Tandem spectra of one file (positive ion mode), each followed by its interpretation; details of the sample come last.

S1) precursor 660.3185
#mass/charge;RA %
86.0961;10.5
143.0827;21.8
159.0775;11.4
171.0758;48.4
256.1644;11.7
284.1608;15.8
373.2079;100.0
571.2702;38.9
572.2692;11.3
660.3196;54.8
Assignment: Tentative composition C27H46N7O12+. Confidence 0.52. Retention 78 s.
Fragment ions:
- m/z 86.0961 C5H12N+
- m/z 171.0758 C7H11N2O3+
- m/z 256.1644 C12H22N3O3+
- m/z 571.2702 C24H39N6O10+ (C3H7NO2 lost)
- m/z 572.2692 C23H38N7O10+ (C4H8O2 lost)
- m/z 660.3196 precursor

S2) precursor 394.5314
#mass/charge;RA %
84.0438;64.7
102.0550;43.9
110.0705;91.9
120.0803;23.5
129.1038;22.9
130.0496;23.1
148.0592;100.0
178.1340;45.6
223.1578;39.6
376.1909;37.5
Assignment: Fragments with one fitting formula: 130.0496 C5H8NO3+, 120.0803 C8H10N+, 102.0550 C4H8NO2+, 84.0438 C4H6NO+. Retention 79 s.

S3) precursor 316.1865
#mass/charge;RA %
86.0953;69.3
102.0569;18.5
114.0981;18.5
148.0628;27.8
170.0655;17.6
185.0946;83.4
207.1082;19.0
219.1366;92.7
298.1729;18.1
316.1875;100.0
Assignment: C14H26N3O5+; most likely C14H25N3O5 as [M+H]+. No structure assigned. Confidence 0.71. Retention 80 s.
Structure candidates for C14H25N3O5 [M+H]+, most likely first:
- Pro-Ser-Ile, CCC(C)C(NC(=O)C(CO)NC(=O)C1CCCN1)C(=O)O, p=14%
- COC(=O)C(NC(=O)C(CO)NC(=O)C1CCCN1)C(C)C (in silico), p=3%
- something else, p=83%
Fragment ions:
- m/z 86.0953 C5H12N+
- m/z 148.0628 C8H8N2O+•
- m/z 219.1366 C12H17N3O+•
- m/z 316.1875 precursor

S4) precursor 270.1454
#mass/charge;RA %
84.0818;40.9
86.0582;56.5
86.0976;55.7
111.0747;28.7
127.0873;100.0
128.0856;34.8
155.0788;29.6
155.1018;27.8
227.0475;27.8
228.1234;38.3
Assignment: Tentative composition C12H20N3O4+. A better scan would help confirm this. Retention 82 s.

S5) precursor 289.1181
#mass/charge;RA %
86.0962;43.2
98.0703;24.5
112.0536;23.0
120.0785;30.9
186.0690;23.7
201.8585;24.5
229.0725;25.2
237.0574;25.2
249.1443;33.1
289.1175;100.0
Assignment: Tentative composition C15H17N2O4+. Much of the strong signal is not assigned to this ion. Retention 82 s.

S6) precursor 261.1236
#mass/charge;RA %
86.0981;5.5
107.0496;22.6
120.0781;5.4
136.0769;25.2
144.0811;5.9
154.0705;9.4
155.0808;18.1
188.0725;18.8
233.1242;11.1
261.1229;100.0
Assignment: Ion formula C14H17N2O3+; adduct and structure open. Retention 85 s.

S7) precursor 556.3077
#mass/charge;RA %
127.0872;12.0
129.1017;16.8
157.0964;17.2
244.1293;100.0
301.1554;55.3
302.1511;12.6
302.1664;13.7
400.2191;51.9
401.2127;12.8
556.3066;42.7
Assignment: C24H42N7O8+; most likely C24H41N7O8 as [M+H]+. No structure assigned. A better scan would help confirm this. Confidence 0.90. Retention 85 s.
Fragment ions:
- m/z 127.0872 C6H11N2O+
- m/z 129.1017 C6H13N2O+
- m/z 157.0964 C7H13N2O2+
- m/z 301.1554 C17H21N2O3+
- m/z 400.2191 C17H30N5O6+ (C7H12N2O2 lost)
- m/z 401.2127 C16H29N6O6+ (C8H13NO2 lost)
- m/z 556.3066 precursor

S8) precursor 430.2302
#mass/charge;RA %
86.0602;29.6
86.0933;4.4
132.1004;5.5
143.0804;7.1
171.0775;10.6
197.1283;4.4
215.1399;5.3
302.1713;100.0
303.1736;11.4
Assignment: C18H32N5O7+; most likely C18H31N5O7 as [M+H]+. No structure assigned. Likely class: Carboxylic acids and derivatives. A better scan would help confirm this. Confidence 0.93. Retention 86 s.
Structure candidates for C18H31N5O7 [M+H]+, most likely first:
- CC(C)CC(NC(=O)CN)C(=O)N1CC(O)CC1C(=O)NCC(=O)NC(C)C(=O)O (in silico), p=8%
- CCC(C)C(NC(=O)CN)C(=O)N1CC(O)CC1C(=O)NCC(=O)NC(C)C(=O)O (in silico), p=3%
- something else, p=89%
Fragment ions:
- m/z 86.0602 C4H8NO+
- m/z 143.0804 C6H11N2O2+
- m/z 171.0775 C10H9N3+•
- m/z 197.1283 C10H17N2O2+
- m/z 215.1399 C10H19N2O3+
- m/z 302.1713 C13H24N3O5+ (C5H8N2O2 lost)

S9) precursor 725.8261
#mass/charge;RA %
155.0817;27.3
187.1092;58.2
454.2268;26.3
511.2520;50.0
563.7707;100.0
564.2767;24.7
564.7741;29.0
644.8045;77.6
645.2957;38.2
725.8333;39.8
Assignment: Precursor loses C6H10O5 to 563.7707. Retention 86 s.

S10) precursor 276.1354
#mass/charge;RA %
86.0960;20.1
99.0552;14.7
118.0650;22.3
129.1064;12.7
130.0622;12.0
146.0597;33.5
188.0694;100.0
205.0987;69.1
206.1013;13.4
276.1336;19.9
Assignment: [M+H]+ of C14H17N3O3; a weak lead is Alanyl-tryptophan, CC(N)C(=O)NC(Cc1c[nH]c2ccccc12)C(=O)O or something close to it. Confidence 0.56. Retention 87 s.
Structure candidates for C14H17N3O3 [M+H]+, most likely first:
- Alanyl-tryptophan, CC(N)C(=O)NC(Cc1c[nH]c2ccccc12)C(=O)O, p=56%
- CNCC(=O)NC(Cc1c[nH]c2ccccc12)C(=O)O, p=4%
- something else, p=40%
Fragment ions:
- m/z 86.0960 C5H12N+ (C9H6N2O3 lost)
- m/z 99.0552 C4H7N2O+ (C10H11NO2 lost)
- m/z 118.0650 C8H8N+ (C6H10N2O3 lost)
- m/z 146.0597 C9H8NO+ (C5H10N2O2 lost)
- m/z 188.0694 C11H10NO2+ (C3H8N2O lost)
- m/z 276.1336 precursor

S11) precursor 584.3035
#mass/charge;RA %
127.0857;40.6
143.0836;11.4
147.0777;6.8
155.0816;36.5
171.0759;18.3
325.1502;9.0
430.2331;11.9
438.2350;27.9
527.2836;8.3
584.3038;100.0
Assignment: C25H42N7O9+; most likely C25H41N7O9 as [M+H]+. No structure assigned. A better scan would help confirm this. Confidence 0.75. Retention 90 s.
Fragment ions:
- m/z 127.0857 C6H11N2O+
- m/z 147.0777 C8H9N3+•
- m/z 155.0816 C7H11N2O2+
- m/z 171.0759 C7H11N2O3+
- m/z 430.2331 C23H32N3O5+ (C2H10N4O4 lost)
- m/z 438.2350 C20H32N5O6+ (C5H10N2O3 lost)
- m/z 527.2836 C23H39N6O8+ (C2H3NO lost)
- m/z 584.3038 precursor

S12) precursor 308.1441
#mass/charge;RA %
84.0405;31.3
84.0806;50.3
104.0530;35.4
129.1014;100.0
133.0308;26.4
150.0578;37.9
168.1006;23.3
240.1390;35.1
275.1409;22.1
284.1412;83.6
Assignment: Fragments with one fitting formula: 84.0806 C5H10N+. Retention 90 s.

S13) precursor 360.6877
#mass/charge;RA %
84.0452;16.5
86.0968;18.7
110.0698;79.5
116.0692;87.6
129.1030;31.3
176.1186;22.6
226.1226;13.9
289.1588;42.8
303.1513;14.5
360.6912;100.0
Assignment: Fragments with one fitting formula: 129.1030 C6H13N2O+, 116.0692 C5H10NO2+, 86.0968 C5H12N+, 84.0452 C4H6NO+. Retention 91 s.

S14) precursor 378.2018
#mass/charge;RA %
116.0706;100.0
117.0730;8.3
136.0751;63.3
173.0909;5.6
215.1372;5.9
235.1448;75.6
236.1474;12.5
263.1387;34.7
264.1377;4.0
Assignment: [M+H]+ of C19H27N3O5; a weak lead is Tyr-Val-Pro, CC(C)C(NC(=O)C(N)Cc1ccc(O)cc1)C(=O)N1CCCC1C(=O)O or something close to it. Likely class: Carboxylic acids and derivatives. Confidence 0.69. Retention 94 s.
Structure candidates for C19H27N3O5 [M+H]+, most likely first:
- Tyr-Val-Pro, CC(C)C(NC(=O)C(N)Cc1ccc(O)cc1)C(=O)N1CCCC1C(=O)O, p=69%
- Val-Tyr-Pro, CC(C)C(N)C(=O)NC(Cc1ccc(O)cc1)C(=O)N1CCCC1C(=O)O, p=12%
- something else, p=19%
Fragment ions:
- m/z 116.0706 C5H10NO2+
- m/z 136.0751 C8H10NO+
- m/z 173.0909 C7H13N2O3+
- m/z 215.1372 C10H19N2O3+ (C9H9NO2 lost)
- m/z 235.1448 C13H19N2O2+ (C6H9NO3 lost)
- m/z 263.1387 C14H19N2O3+ (C5H9NO2 lost)
- m/z 264.1377 C18H18NO+ (CH10N2O4 lost)

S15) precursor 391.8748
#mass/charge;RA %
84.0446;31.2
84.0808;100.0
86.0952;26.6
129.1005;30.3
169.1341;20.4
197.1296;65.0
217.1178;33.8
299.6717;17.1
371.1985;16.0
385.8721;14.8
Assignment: Fragments with one fitting formula: 169.1341 C9H17N2O+, 86.0952 C5H12N+, 84.0808 C5H10N+, 84.0446 C4H6NO+. Retention 95 s.

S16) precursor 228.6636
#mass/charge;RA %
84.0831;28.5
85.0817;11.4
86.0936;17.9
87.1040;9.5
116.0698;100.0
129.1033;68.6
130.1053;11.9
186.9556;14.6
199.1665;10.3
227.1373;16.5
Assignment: No confident match or formula. Retention 96 s.

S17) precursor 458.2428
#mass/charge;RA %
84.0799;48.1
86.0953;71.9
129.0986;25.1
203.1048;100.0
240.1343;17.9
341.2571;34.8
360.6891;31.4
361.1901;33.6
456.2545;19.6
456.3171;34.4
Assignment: Fragments with one fitting formula: 86.0953 C5H12N+, 84.0799 C5H10N+. Retention 96 s.

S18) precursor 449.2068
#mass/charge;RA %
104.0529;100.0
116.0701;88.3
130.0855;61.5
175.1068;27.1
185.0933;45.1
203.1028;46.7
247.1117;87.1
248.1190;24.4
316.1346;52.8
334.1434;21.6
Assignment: [M+H]+ of C18H32N4O7S; a weak lead is CSCCC(NC(=O)C(NC(=O)C(N)C(C)O)C(C)O)C(=O)N1CCCC1C(=O)O or something close to it. Likely class: Carboxylic acids and derivatives. Confidence 0.52. Retention 97 s.
Structure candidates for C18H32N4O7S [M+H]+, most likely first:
- CSCCC(NC(=O)C(NC(=O)C(N)C(C)O)C(C)O)C(=O)N1CCCC1C(=O)O, p=52%
- something else, p=48%
Fragment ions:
- m/z 104.0529 C4H10NS+
- m/z 116.0701 C5H10NO2+
- m/z 130.0855 C6H12NO2+
- m/z 175.1068 C7H15N2O3+
- m/z 185.0933 C11H11N3+•
- m/z 203.1028 C8H15N2O4+
- m/z 247.1117 C10H19N2O3S+
- m/z 334.1434 C13H24N3O5S+ (C5H9NO2 lost)

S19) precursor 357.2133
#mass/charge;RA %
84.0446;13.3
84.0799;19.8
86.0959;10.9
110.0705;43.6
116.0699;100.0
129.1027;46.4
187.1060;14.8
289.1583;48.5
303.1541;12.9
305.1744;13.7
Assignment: C16H29N4O5+; most likely C16H28N4O5 as [M+H]+. No structure assigned. Confidence 0.89. Retention 98 s.
Fragment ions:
- m/z 84.0446 C4H6NO+
- m/z 84.0799 C5H10N+
- m/z 86.0959 C5H12N+
- m/z 110.0705 C5H8N3+
- m/z 116.0699 C5H10NO2+
- m/z 129.1027 C6H13N2O+
- m/z 187.1060 C8H15N2O3+ (C8H14N2O2 lost)
- m/z 305.1744 C16H23N3O3+•

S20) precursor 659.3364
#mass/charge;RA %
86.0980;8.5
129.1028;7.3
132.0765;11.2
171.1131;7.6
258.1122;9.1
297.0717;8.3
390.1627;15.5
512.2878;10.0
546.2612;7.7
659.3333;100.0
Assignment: C27H47N8O11+; most likely C27H46N8O11 as [M+H]+. No structure assigned. Likely class: Polypeptides. A better scan would help confirm this. Confidence 0.87. Retention 102 s.
Fragment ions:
- m/z 129.1028 C6H13N2O+
- m/z 132.0765 C4H10N3O2+
- m/z 171.1131 C8H15N2O2+
- m/z 258.1122 C15H16NO3+
- m/z 546.2612 C24H40N3O11+ (C3H7N5 lost)
- m/z 659.3333 precursor

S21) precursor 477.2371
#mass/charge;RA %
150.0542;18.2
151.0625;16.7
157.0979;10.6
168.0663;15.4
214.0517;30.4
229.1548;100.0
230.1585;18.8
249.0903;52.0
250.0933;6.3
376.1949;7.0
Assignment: C20H37N4O7S+; most likely C20H36N4O7S as [M+H]+. No structure assigned. Confidence 0.88. Retention 102 s.
Structure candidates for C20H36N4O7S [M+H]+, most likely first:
- CCC(C)C(NC(=O)C1CCCN1C(=O)C(CCS(C)=O)NC(=O)C(N)C(C)O)C(=O)O (in silico), p=8%
- CC(C)CC(NC(=O)C1CCCN1C(=O)C(CCS(C)=O)NC(=O)C(N)C(C)O)C(=O)O (in silico), p=3%
- something else, p=89%
Fragment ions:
- m/z 150.0542 C8H8NO2+
- m/z 151.0625 C8H9NO2+•
- m/z 157.0979 C7H13N2O2+
- m/z 168.0663 C8H10NO3+
- m/z 229.1548 C11H21N2O3+

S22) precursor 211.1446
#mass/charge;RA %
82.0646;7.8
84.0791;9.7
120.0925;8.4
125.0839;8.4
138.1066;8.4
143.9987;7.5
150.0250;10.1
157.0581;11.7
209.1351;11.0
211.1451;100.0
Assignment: Ion formula C11H19N2O2+; adduct and structure open. A better scan would help confirm this. Retention 103 s.

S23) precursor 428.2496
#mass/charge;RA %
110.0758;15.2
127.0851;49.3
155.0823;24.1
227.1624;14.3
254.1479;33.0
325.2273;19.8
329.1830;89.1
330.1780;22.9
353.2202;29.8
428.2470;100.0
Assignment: Likely CC(C)C(N)C(=O)N1CCCC1C(=O)NCC(=O)NC(C(=O)NCC(=O)O)C(C)C or a close isomer (C19H33N5O6, [M+H]+). Confidence 0.71. Retention 104 s.
Structure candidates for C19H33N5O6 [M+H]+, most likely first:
- CC(C)C(N)C(=O)N1CCCC1C(=O)NCC(=O)NC(C(=O)NCC(=O)O)C(C)C, p=71%
- something else, p=29%
Fragment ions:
- m/z 155.0823 C7H11N2O2+
- m/z 254.1479 C12H20N3O3+ (C7H14N2O3 lost)
- m/z 353.2202 C17H29N4O4+ (C2H5NO2 lost)
- m/z 428.2470 precursor

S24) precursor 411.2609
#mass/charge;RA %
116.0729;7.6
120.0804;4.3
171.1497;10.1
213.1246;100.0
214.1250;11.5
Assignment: [M+H]+ of C20H34N4O5; a weak lead is CC(C)C(N)C(=O)NC(C(=O)N1CCCC1C(=O)N1CCCC1C(=O)O)C(C)C or something close to it. A better scan would help confirm this. Confidence 0.62. Retention 105 s.
Structure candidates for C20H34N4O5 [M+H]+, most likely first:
- CC(C)C(N)C(=O)NC(C(=O)N1CCCC1C(=O)N1CCCC1C(=O)O)C(C)C, p=62%
- something else, p=38%
Fragment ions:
- m/z 120.0804 C8H10N+
- m/z 171.1497 C9H19N2O+
- m/z 213.1246 C10H17N2O3+ (C10H18N2O2 lost)

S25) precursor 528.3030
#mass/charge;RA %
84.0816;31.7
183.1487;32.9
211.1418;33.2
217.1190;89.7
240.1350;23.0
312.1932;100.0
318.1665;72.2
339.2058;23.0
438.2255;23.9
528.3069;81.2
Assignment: Fragments with one fitting formula: 84.0816 C5H10N+. Retention 105 s.

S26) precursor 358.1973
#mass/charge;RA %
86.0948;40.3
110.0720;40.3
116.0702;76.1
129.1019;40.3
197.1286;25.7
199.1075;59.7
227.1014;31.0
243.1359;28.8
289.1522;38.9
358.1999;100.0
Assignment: Fragments with one fitting formula: 116.0702 C5H10NO2+. Candidate ion formulas, none certain: C16H28N3O6+, score 0.39. Retention 109 s.

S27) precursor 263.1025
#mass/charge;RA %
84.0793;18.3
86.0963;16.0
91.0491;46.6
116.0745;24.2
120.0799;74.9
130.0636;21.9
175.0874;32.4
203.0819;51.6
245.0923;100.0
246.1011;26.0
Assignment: [M+H]+ of C13H14N2O4; a weak lead is O=C(O)CC1NC(=O)C(Cc2ccccc2)NC1=O or something close to it. Confidence 0.63. Retention 110 s.
Structure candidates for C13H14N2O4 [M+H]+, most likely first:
- O=C(O)CC1NC(=O)C(Cc2ccccc2)NC1=O, p=63%
- 6-amino-3-benzyl-1,4-oxazocane-2,5,8-trione, NC1CC(=O)OC(=O)C(Cc2ccccc2)NC1=O, p=5%
- something else, p=32%
Fragment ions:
- m/z 91.0491 C2H7N2O2+ (C11H8O2 lost)
- m/z 120.0799 C8H10N+ (C5H5NO4 lost)
- m/z 175.0874 C10H11N2O+ (C3H4O3 lost)
- m/z 203.0819 C11H11N2O2+ (C2H4O2 lost)
- m/z 245.0923 C13H13N2O3+ (H2O lost)
- m/z 246.1011 C13H14N2O3+•

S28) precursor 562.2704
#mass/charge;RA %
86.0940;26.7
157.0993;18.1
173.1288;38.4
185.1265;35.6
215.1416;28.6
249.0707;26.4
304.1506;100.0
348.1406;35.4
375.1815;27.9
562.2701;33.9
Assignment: C23H40N5O11+; most likely C23H39N5O11 as [M+H]+. No structure assigned. Confidence 0.90. Retention 112 s.
Fragment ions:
- m/z 173.1288 C8H17N2O2+
- m/z 215.1416 C15H19O+
- m/z 304.1506 C12H22N3O6+
- m/z 348.1406 C13H22N3O8+
- m/z 562.2701 precursor

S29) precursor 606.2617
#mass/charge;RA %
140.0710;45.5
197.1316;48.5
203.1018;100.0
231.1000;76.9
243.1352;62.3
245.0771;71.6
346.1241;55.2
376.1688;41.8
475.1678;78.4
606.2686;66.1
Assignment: Fragments with one fitting formula: 140.0710 C7H10NO2+. Retention 114 s.

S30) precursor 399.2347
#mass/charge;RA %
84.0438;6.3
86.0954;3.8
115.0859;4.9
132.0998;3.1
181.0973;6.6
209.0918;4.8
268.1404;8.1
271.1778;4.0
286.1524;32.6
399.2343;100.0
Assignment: C17H31N6O5+; most likely C17H30N6O5 as [M+H]+. No structure assigned. Confidence 0.73. Retention 116 s.
Fragment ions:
- m/z 84.0438 C4H6NO+
- m/z 86.0954 C5H12N+
- m/z 115.0859 C5H11N2O+
- m/z 181.0973 C9H13N2O2+
- m/z 209.0918 C10H13N2O3+ (C7H18N4O2 lost)
- m/z 268.1404 C11H18N5O3+ (C6H13NO2 lost)
- m/z 399.2343 precursor

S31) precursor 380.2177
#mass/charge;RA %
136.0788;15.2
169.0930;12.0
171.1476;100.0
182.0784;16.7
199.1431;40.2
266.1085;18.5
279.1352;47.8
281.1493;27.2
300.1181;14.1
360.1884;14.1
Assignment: C19H30N3O5+; most likely C19H29N3O5 as [M+H]+. No structure assigned. Confidence 0.72. Retention 116 s.
Fragment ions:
- m/z 171.1476 C9H19N2O+
- m/z 199.1431 C10H19N2O2+ (C9H11NO3 lost)
- m/z 279.1352 C14H19N2O4+ (C5H11NO lost)
- m/z 281.1493 C14H21N2O4+ (C5H9NO lost)

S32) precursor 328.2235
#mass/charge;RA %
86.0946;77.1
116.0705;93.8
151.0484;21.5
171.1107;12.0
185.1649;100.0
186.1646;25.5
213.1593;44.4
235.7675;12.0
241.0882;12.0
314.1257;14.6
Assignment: Ion formula C16H30N3O4+; adduct and structure open. A better scan would help confirm this. Retention 116 s.

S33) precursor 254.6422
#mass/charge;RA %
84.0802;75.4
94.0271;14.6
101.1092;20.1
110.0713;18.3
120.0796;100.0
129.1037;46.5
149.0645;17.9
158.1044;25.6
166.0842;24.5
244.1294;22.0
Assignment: Not annotated. Retention 119 s.

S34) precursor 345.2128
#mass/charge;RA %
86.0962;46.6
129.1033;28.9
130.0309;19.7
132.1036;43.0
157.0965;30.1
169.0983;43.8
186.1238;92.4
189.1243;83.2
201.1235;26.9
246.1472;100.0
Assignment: Tentative composition C15H29N4O5+. Confidence 0.55. Retention 123 s.
Fragment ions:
- m/z 86.0962 C5H12N+
- m/z 129.1033 C6H13N2O+
- m/z 157.0965 C7H13N2O2+ (C8H16N2O3 lost)
- m/z 186.1238 C8H16N3O2+ (C7H13NO3 lost)
- m/z 189.1243 C8H17N2O3+ (C7H12N2O2 lost)
- m/z 201.1235 C9H17N2O3+ (C6H12N2O2 lost)

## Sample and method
Study organism: Homo sapiens
MS platform: maXis
Preparation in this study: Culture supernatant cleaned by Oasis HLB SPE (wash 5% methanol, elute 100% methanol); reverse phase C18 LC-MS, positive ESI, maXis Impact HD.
Setting: aerobic
Medium: brain heart infusion broth
Material: culture supernatant
Extract: SPE, 100% methanol elution
Method: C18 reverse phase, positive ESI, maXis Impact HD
Strain: Paenibacillus barengoltzii CC33 002B
Data set: HMP cultures full set
MassIVE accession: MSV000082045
